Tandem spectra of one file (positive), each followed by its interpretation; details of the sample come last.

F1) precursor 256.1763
strong, over 25%: 239.1492 [C10H23O6+ loss of NH3] | weak, up to 25%: 89.0596 [C4H9O2+ (piece *CCOCCO)]	133.0867 [C6H13O3+ (piece *CCOCCOCCO)]	151.0956 [C6H15O4+ (piece *OCCOCCOCCO)]	195.1250 [C8H19O5+ (piece *OCCOCCOCCOCCO)]	201.1835	236.9541	240.1547	240.1728
ID: [M+NH4]+ of C10H22O6, probably pentaethylene glycol, OCCOCCOCCOCCOCCO. This scan alone may not settle the call. It comes off at 85 s.
Structure candidates for C10H22O6 [M+NH4]+, most likely first: pentaethylene glycol, OCCOCCOCCOCCOCCO, p=0.82; something else, p=0.18

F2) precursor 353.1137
strong, over 25%: 307.1073 [C18H15N2O3+ loss of CH2O2] | weak, up to 25%: 178.1332	189.1662	225.0480	233.0658	237.0675 [C14H9N2O2+ loss of C5H8O3]	237.1072	263.0789	272.8771	276.3256	281.1280	282.1052	303.1808	308.1095	308.9436	309.1255 [C18H17N2O3+ loss of CO2]	313.2029	330.9141	334.9211	335.1758	353.1148 [C19H17N2O5+ precursor]
ID: Ion formula probably C19H17N2O5+. This scan alone may not settle the call. It comes off at 85 s.

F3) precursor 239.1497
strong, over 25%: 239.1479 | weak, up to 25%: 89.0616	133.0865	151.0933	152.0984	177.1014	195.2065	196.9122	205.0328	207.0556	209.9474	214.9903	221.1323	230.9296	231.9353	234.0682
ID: Ion formula probably C10H23O6+. This scan alone may not settle the call. It comes off at 86 s.

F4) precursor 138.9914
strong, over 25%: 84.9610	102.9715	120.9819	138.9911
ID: Likely calcium adduct ion: CaCH7O5+. It comes off at 87 s.

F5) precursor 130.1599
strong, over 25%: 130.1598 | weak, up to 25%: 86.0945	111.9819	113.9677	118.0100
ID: Ion formula probably C8H20N+. It comes off at 87 s.

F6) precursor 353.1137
strong, over 25%: 307.1069 [C18H15N2O3+ loss of CH2O2] | weak, up to 25%: 175.0247	219.0576	237.0655 [C14H9N2O2+ loss of C5H8O3]	263.0805 [C16H11N2O2+ loss of C3H6O3]	264.0826	281.0910	289.1093	308.1124	308.9043	353.1124 [C19H17N2O5+ precursor]
ID: Ion formula probably C19H17N2O5+. This scan alone may not settle the call. It comes off at 87 s.

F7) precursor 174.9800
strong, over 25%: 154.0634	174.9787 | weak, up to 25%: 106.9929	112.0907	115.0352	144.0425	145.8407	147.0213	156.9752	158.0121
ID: Likely inorganic or metal-containing ion. This scan alone may not settle the call. It comes off at 88 s.

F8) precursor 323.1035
strong, over 25%: 251.0816 [C15H11N2O2+ loss of C3H4O2]	277.0970 [C17H13N2O2+ loss of CH2O2] | weak, up to 25%: 100.9896	189.0419	197.1273	223.2143	277.1576	278.1041	282.8362	283.3463	284.7026	295.1022	306.1475	307.9106	309.9084
ID: Ion formula probably C18H15N2O4+. This scan alone may not settle the call. It comes off at 88 s.

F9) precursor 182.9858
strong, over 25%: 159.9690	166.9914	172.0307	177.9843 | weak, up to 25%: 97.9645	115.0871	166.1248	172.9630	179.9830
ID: Ion formula probably C9H4NaOS+. This scan alone may not settle the call. It comes off at 88 s.

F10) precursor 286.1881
strong, over 25%: 269.1598 [C11H25O7+ loss of NH3] | weak, up to 25%: 101.0560	131.1624	152.0988	173.1522 [C10H21O2+ loss of CH7NO5]	207.1217 [C9H19O5+ loss of C2H9NO2]	222.9132	241.1057	247.2259	248.0374	249.0194	266.9854	267.0160	267.2683	267.7475
ID: Likely formula C11H24O7 ([M+NH4]+, ion C11H28NO7+). This scan alone may not settle the call. It comes off at 89 s.
Structure candidates for C11H24O7 [M+NH4]+, most likely first: 1,3-bis[2-(2-hydroxyethoxy)ethoxy]propan-2-ol, OCCOCCOCC(O)COCCOCCO, p=0.22; OCCOCC(CO)(COCCO)COCCO, p=0.08; COCC(O)COCC(O)COCC(O)COC, p=0.04; COCC(CO)(CO)COCC(CO)(CO)CO, p=0.03; OCCOCCOCCOCC(CO)(CO)CO, p=0.03; something else, p=0.60

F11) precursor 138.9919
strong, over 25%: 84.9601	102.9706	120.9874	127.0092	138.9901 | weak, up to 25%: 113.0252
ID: Likely inorganic or metal-containing ion. This scan alone may not settle the call. It comes off at 89 s.

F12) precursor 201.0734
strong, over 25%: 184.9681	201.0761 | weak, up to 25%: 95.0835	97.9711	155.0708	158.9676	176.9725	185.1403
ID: Likely inorganic or metal-containing ion. This scan alone may not settle the call. It comes off at 89 s.

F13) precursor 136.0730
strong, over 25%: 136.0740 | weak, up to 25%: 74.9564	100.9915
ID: Ion formula probably C6H11NNaO+. Another ion of the same compound would help confirm this. It comes off at 90 s.

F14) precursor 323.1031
strong, over 25%: 207.0594	233.0680	277.0965 [C17H13N2O2+ loss of CH2O2] | weak, up to 25%: 145.0266	179.9964	188.9213	190.1050	208.0532	213.9171	231.0529	239.9025	245.1147	248.9454	251.0391	251.0842 [C15H11N2O2+ loss of C3H4O2]	252.0804	264.1263	278.1015	280.8074	290.8872	295.1062 [C17H15N2O3+ loss of CO]	305.9383	306.0287	321.2234
ID: Ion formula probably C18H15N2O4+. This scan alone may not settle the call. It comes off at 90 s.

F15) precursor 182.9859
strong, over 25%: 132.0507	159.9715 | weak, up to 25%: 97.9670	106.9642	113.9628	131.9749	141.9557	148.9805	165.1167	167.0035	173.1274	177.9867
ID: Likely inorganic or metal-containing ion. It comes off at 91 s.

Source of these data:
Organism or sample type: Homo sapiens
Mass spectrometer: maXis
Study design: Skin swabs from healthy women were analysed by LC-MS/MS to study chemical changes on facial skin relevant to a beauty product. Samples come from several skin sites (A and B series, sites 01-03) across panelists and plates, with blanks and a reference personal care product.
Material: facial skin swab
Clinical group: healthy
Extract: ethanol-water 1:1
Method: C18 reverse phase, ESI positive, maXis
Dataset: Shiseido skin samples
